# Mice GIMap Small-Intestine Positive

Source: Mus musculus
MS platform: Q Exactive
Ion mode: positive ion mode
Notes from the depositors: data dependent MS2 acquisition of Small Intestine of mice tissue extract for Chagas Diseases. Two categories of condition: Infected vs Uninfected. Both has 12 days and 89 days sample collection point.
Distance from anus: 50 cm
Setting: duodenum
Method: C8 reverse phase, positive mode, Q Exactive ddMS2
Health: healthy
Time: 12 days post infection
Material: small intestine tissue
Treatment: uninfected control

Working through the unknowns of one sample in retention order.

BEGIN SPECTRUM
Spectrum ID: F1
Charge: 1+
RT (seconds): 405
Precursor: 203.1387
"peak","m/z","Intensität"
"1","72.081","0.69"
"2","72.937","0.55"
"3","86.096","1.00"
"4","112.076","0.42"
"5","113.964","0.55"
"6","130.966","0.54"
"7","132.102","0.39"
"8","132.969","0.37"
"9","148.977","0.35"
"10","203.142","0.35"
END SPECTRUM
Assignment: C9H19N2O3+; most likely C9H18N2O3 as [M+H]+. No structure assigned.

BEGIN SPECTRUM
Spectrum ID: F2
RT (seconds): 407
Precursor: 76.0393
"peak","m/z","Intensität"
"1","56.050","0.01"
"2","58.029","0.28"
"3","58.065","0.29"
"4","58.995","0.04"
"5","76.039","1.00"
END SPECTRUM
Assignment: C2H6NO2+; most likely C2H5NO2 as [M+H]+. No structure assigned.

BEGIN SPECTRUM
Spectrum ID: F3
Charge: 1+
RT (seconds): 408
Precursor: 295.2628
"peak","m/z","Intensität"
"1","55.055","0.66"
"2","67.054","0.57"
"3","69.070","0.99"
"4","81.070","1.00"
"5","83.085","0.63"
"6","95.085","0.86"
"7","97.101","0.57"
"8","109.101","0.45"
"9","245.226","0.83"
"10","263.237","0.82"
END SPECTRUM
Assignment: Tentatively the lipid FA 18:1;O methyl ester (C19H36O3, [M+H-H2O]+). (p = 0.66).
Peaks:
- 55.055 C4H7+
- 67.054 C5H7+
- 69.070 C5H9+
- 81.070 C6H9+
- 83.085 C6H11+
- 95.085 C7H11+
- 97.101 C7H13+
- 109.101 C8H13+
- 245.226 C18H29+ (CH6O2 lost)
- 263.237 C18H31O+ (CH4O lost)

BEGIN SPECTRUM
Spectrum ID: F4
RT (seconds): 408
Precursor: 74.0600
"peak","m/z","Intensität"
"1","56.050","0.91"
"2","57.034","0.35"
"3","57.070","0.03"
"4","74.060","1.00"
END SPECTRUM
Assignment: Tentatively Aminoacetone, CC(=O)CN (C3H7NO, [M+H]+). (p = 0.52).
Peaks:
- 56.050 C3H6N+ (H2O lost)
- 57.034 C3H5O+ (NH3 lost)
- 74.060 C3H8NO+ (precursor)
Structure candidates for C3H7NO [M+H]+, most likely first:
- 0.52 Aminoacetone, CC(=O)CN
- 0.48 something else

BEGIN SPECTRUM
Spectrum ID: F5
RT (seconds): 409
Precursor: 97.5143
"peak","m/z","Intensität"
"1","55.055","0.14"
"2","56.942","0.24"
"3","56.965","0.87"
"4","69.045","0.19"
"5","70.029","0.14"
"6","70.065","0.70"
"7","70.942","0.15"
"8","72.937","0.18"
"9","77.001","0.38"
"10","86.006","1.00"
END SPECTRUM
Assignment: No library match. No confident formula.

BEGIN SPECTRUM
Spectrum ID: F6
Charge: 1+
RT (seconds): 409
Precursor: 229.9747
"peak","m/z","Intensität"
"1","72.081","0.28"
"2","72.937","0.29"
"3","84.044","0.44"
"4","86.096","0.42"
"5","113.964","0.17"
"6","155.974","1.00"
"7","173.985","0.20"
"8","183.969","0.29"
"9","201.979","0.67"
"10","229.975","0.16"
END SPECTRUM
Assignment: Probably not a sample metabolite as such: iron adduct ion, FeC6H8NO5+. (p = 0.84)

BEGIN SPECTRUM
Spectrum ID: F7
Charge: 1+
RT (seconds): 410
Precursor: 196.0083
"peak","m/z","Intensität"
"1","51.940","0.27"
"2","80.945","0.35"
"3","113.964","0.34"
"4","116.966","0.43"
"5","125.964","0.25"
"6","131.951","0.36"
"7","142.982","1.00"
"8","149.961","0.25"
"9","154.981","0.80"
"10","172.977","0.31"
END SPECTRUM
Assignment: Likely inorganic or metal-containing ion. (p = 0.80)

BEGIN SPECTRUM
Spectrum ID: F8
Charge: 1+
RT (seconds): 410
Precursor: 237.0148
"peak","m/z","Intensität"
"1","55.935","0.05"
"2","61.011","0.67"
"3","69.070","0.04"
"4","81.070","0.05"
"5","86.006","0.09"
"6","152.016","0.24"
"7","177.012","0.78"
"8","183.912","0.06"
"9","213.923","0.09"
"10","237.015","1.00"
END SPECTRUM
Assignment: Tentatively 2-(4,5-dihydro-1,3-thiazol-2-yl)-1,3-benzothiazol-6-ol, Oc1ccc2nc(C3=NCCS3)sc2c1 (C10H8N2OS2, [M+H]+). (p = 0.52).
Peaks:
- 61.011 C2H5S+
- 86.006 C3H4NS+
- 152.016 C7H6NOS+ (C3H3NS lost)
- 177.012 C8H5N2OS+ (C2H4S lost)
- 237.015 C10H9N2OS2+ (precursor)
Structure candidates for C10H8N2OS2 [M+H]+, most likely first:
- 0.52 2-(4,5-dihydro-1,3-thiazol-2-yl)-1,3-benzothiazol-6-ol, Oc1ccc2nc(C3=NCCS3)sc2c1
- 0.04 2-(4,5-dihydro-1,3-thiazol-2-yl)-1,2-benzothiazol-3-one, O=c1c2ccccc2sn1C1=NCCS1
- 0.04 2-(4,5-dihydro-1,3-thiazol-2-yl)-1,3-benzothiazol-4-ol, Oc1cccc2sc(C3=NCCS3)nc12
- 0.40 something else
